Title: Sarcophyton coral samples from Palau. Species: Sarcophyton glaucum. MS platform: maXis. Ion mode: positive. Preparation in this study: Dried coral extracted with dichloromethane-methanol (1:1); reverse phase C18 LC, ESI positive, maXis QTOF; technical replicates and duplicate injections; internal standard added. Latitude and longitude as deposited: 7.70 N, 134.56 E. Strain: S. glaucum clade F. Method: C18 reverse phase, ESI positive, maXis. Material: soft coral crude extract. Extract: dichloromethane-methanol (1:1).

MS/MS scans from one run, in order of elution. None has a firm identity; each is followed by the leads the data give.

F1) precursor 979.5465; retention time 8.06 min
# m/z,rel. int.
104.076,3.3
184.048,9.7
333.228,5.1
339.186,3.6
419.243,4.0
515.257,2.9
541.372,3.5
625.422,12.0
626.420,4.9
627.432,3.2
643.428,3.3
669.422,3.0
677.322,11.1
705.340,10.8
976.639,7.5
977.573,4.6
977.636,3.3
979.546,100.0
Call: Unassigned.

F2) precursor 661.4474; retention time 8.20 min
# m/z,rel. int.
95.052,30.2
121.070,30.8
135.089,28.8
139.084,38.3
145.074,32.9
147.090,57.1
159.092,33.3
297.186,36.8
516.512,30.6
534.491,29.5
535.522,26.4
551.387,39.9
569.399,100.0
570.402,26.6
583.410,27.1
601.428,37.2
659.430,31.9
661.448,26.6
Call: No annotation.

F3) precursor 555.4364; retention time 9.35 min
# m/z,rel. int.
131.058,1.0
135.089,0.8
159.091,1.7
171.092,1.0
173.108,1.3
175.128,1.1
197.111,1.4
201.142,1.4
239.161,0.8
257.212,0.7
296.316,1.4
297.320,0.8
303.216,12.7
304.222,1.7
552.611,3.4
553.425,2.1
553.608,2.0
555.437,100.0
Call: Fragments with one fitting formula: 171.092 C11H11N2+.
